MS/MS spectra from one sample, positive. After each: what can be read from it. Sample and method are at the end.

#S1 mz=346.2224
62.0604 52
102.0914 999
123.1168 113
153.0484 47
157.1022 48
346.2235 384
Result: Ion formula probably C17H32NO6+. Confidence 0.64. Retention time: 64 s.
Peak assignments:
62.0604: C2H8NO+
102.0914: C5H12NO+
123.1168: C9H15+
346.2235: precursor

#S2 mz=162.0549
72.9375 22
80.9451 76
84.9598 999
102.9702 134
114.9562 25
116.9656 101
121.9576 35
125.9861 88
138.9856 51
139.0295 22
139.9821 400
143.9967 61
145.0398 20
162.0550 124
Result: Reads as metal adduct ion. Confidence 0.53. Retention time: 62 s.

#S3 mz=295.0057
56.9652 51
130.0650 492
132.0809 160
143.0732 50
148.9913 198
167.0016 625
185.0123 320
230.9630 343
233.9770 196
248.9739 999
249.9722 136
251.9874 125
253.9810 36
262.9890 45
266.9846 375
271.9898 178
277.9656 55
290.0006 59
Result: No annotation. Retention time: 56 s.

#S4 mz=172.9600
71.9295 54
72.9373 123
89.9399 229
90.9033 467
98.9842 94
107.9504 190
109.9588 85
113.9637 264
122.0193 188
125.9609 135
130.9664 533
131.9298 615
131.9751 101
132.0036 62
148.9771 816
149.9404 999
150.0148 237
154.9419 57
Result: Reads as inorganic or metal-containing ion. Confidence 0.80. Retention time: 61 s.

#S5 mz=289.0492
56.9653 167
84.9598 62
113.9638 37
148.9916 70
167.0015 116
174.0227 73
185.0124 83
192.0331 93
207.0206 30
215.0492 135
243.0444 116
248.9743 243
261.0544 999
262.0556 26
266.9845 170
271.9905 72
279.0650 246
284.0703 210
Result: Mass differences fit CO to 261.0544, CH2O2 to 243.0444, C2H2O3 to 215.0492. Retention time: 54 s.

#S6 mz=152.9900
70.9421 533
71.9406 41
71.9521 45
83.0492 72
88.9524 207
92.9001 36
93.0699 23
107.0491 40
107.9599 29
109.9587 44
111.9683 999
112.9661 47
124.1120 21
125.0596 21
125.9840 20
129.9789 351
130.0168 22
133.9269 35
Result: Reads as inorganic or metal-containing ion. Confidence 0.80. Retention time: 58 s.

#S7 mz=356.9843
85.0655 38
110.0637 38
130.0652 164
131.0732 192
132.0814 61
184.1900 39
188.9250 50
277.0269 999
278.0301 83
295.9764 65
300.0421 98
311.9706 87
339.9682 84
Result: Mass differences fit SO3 to 277.0269. Formula candidates: C12H9N2O7S2+ (score 0.57, explains 55%). If right, neutral C12H8N2O7S2, [M+H]+. Assuming C12H9N2O7S2+: fragment formulas: 277.0269 C12H9N2O4S+, 130.0652 C9H8N+. Retention time: 54 s.

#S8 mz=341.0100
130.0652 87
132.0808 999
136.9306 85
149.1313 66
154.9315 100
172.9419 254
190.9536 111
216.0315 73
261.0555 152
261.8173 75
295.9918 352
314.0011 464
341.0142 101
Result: By mass alone: 132.0808 C9H10N+, 130.0652 C9H8N+. Retention time: 54 s.

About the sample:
Species: Mus musculus
Instrument: Q Exactive
Sample: strain: C57BL/6N; material: serum; extract: methanol-water (4:1); method: C18 reverse phase, positive mode, Q Exactive; treatment: sleep deprivation
Project: ONR Primary - plasma
Keywords: sleep, GNPS, plasma, metabolomics
